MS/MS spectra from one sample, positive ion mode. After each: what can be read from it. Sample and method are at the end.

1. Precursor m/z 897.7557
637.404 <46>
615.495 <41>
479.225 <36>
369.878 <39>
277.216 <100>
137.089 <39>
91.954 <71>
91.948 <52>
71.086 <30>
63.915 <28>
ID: Composition C55H102NaO7+; not identified further. A better scan would help confirm this. The spectrum may be mixed. It comes off at 18.8 min. CE 27.5.

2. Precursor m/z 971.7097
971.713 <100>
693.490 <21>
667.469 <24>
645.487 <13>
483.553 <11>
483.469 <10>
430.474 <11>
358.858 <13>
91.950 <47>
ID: Composition C63H96NaO6+; not identified further. A better scan would help confirm this. It comes off at 18.6 min. CE 27.5.

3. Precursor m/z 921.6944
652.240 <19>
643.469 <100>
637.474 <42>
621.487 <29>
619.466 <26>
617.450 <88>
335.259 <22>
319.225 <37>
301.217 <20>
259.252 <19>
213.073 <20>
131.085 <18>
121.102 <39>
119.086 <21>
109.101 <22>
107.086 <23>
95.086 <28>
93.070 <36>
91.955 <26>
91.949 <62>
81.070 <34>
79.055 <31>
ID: Tentative composition C59H94NaO6+. It comes off at 18.6 min. CE 27.5.
Peak assignments: 79.055 = C6H7+; 81.070 = C6H9+; 93.070 = C7H9+; 95.086 = C7H11+; 107.086 = C8H11+; 109.101 = C8H13+; 119.086 = C9H11+; 121.102 = C9H13+; 131.085 = C10H11+; 213.073 = C8H14NaO5+; 301.217 = C20H29O2+; 319.225 = C18H32NaO3+; 643.469 = C41H64NaO4+

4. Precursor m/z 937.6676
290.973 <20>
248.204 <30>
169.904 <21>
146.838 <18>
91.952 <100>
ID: Tentative composition C59H94KO6+. Another ion of the same compound would help confirm this. Some main peaks are unassigned, so the spectrum may be mixed. It comes off at 18.6 min. CE 27.5.

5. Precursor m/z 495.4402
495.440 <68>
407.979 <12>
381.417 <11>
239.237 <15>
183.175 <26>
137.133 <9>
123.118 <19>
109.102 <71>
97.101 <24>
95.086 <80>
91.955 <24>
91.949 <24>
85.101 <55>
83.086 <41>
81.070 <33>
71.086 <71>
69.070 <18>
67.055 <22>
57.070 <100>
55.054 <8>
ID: Tentative composition C31H59O4+. It comes off at 18.7 min. CE 27.5.
Peak assignments: 55.054 = C4H7+; 57.070 = C4H9+; 67.055 = C5H7+; 69.070 = C5H9+; 71.086 = C5H11+; 81.070 = C6H9+; 83.086 = C6H11+; 85.101 = C6H13+; 95.086 = C7H11+; 97.101 = C7H13+; 109.102 = C8H13+; 123.118 = C9H15+; 137.133 = C10H17+; 183.175 = C12H23O+; 239.237 = C16H31O+; 495.440 = C31H59O4+ precursor

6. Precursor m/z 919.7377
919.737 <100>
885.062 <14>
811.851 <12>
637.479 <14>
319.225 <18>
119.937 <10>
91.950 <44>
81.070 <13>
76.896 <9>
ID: Composition C57H100NaO7+; not identified further. A better scan would help confirm this. It comes off at 18.7 min. CE 27.5.

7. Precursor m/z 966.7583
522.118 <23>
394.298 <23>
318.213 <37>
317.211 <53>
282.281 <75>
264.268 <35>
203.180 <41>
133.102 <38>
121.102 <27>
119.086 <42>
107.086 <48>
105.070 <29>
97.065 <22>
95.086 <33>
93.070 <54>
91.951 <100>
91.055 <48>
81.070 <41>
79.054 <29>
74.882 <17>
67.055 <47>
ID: Composition C63H100NO6+; not identified further. Class: Glycerolipids. A better scan would help confirm this. It comes off at 18.7 min. CE 27.5.
Peak assignments: 67.055 = C5H7+; 79.054 = C6H7+; 81.070 = C6H9+; 91.055 = C7H7+; 93.070 = C7H9+; 95.086 = C7H11+; 97.065 = C6H9O+; 105.070 = C8H9+; 107.086 = C8H11+; 119.086 = C9H11+; 121.102 = C9H13+; 133.102 = C10H13+; 203.180 = C15H23+; 264.268 = C18H34N+; 282.281 = C18H36NO+; 317.211 = C20H29O3+; 394.298 = C23H40NO4+

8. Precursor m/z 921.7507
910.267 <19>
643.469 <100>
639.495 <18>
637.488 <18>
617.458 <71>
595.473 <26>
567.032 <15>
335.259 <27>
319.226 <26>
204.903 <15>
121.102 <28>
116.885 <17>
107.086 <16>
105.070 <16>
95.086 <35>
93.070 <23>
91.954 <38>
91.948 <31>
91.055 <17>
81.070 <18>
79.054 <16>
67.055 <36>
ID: Tentative composition C57H102NaO7+. Another ion of the same compound would help confirm this. The spectrum may be mixed. It comes off at 18.6 min. CE 27.5.

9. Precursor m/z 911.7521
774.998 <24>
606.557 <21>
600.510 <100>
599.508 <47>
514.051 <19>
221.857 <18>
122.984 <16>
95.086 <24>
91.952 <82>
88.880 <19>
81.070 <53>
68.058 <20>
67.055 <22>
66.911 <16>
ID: Tentative composition C57H100NO7+. The spectrum may be mixed. It comes off at 18.7 min. CE 27.5.

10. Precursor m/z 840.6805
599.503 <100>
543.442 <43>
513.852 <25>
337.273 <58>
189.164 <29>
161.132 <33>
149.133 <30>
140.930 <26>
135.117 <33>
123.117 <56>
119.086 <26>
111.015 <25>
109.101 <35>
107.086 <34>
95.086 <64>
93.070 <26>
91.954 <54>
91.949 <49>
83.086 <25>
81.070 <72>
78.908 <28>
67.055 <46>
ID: Low-mass fragments fit 149.133 C11H17+, 135.117 C10H15+, 123.117 C9H15+, 119.086 C9H11+, 109.101 C8H13+, 107.086 C8H11+, 95.086 C7H11+, 93.070 C7H9+, 83.086 C6H11+, 81.070 C6H9+, 67.055 C5H7+. It comes off at 18.5 min. CE 27.5.

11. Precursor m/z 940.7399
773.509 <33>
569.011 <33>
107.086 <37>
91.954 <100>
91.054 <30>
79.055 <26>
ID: Tentative composition C61H98NO6+. A better scan would help confirm this. Some main peaks are unassigned, so the spectrum may be mixed. It comes off at 18.7 min. CE 27.5.

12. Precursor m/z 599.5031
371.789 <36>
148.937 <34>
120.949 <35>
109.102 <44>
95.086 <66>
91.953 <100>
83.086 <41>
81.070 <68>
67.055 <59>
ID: Tentative composition C39H67O4+. It comes off at 18.6 min. CE 27.5.
Peak assignments: 67.055 = C5H7+; 81.070 = C6H9+; 83.086 = C6H11+; 95.086 = C7H11+; 109.102 = C8H13+

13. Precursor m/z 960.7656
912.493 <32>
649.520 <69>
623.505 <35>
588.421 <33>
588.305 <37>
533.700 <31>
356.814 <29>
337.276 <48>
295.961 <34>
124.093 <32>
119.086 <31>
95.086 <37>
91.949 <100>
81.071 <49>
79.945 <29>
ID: Tentative composition C61H102NO7+. Another ion of the same compound would help confirm this. It comes off at 18.6 min. CE 27.5.

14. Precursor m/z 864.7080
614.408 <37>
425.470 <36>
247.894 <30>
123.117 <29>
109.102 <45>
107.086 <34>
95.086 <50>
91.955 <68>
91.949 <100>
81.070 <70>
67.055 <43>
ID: Composition C55H94NO6+; not identified further. Class: Glycerolipids. A better scan would help confirm this. It comes off at 18.6 min. CE 27.5.
Peak assignments: 67.055 = C5H7+; 81.070 = C6H9+; 95.086 = C7H11+; 107.086 = C8H11+; 109.102 = C8H13+; 123.117 = C9H15+

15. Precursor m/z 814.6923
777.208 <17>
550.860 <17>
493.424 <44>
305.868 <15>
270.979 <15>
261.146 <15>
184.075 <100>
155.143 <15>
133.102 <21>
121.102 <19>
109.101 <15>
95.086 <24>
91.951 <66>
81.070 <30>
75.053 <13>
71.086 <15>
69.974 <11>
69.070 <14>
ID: Low-mass fragments fit 133.102 C10H13+, 121.102 C9H13+, 95.086 C7H11+, 81.070 C6H9+, 71.086 C5H11+, 69.070 C5H9+. It comes off at 18.6 min. CE 27.5.

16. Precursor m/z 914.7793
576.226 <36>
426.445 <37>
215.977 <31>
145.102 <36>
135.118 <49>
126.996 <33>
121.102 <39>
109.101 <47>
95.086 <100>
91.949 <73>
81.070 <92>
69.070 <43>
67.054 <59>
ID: C57H104NO7+; most likely C57H100O7 as [M+NH4]+. No structure assigned. A better scan would help confirm this. It comes off at 18.7 min. CE 27.5.
Peak assignments: 67.054 = C5H7+; 69.070 = C5H9+; 81.070 = C6H9+; 95.086 = C7H11+; 109.101 = C8H13+; 121.102 = C9H13+; 135.118 = C10H15+; 145.102 = C11H13+

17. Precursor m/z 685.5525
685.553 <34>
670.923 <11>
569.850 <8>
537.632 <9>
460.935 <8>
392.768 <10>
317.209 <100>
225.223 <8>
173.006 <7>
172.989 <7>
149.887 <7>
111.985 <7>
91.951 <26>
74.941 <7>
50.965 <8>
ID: Reads as inorganic or metal-containing ion. It comes off at 18.7 min. CE 27.5.

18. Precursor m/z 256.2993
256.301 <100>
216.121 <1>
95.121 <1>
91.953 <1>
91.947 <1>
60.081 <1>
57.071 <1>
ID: Composition C17H38N+; not identified further. It comes off at 18.7 min. CE 27.5.

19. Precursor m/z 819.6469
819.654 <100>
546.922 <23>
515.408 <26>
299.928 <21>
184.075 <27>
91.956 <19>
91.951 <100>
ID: Composition C51H88NaO6+; not identified further. Another ion of the same compound would help confirm this. Some main peaks are unassigned, so the spectrum may be mixed. It comes off at 18.7 min. CE 27.5.

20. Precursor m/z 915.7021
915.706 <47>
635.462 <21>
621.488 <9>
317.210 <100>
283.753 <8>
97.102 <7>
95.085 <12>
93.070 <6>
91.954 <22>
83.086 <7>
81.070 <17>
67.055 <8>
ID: C57H96NaO7+; most likely C57H96O7 as [M+Na]+. No structure assigned. A better scan would help confirm this. It comes off at 18.7 min. CE 27.5.
Peak assignments: 67.055 = C5H7+; 81.070 = C6H9+; 83.086 = C6H11+; 93.070 = C7H9+; 95.085 = C7H11+; 97.102 = C7H13+; 635.462 = C39H64NaO5+; 915.706 = C57H96NaO7+ precursor

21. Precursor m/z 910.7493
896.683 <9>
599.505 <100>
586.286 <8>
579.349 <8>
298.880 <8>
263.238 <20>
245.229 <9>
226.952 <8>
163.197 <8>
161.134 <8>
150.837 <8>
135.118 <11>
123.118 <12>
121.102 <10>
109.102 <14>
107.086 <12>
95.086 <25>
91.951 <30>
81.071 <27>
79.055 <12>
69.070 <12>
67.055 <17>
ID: Tentative composition C57H100NO7+. It comes off at 18.6 min. CE 27.5.
Peak assignments: 67.055 = C5H7+; 69.070 = C5H9+; 79.055 = C6H7+; 81.071 = C6H9+; 95.086 = C7H11+; 107.086 = C8H11+; 109.102 = C8H13+; 121.102 = C9H13+; 123.118 = C9H15+; 135.118 = C10H15+; 161.134 = C12H17+; 245.229 = C18H29+; 263.238 = C18H31O+; 599.505 = C39H67O4+

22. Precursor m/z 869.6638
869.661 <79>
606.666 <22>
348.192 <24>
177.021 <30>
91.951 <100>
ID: Tentative composition C55H90NaO6+. Another ion of the same compound would help confirm this. Some main peaks are unassigned, so the spectrum may be mixed. It comes off at 18.6 min. CE 27.5.

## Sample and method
Organism: Mus musculus
MS platform: Thermo Q Exactive Orbitrap
Run details: medium: high-fat diet; material: blood plasma; treatment: dimethyl fumarate; diet: HFD; sample source: Plasma; chromatography: Reversed phase; Thermo Acclaim C30 (150 x 2.1mm,3um)
Dataset: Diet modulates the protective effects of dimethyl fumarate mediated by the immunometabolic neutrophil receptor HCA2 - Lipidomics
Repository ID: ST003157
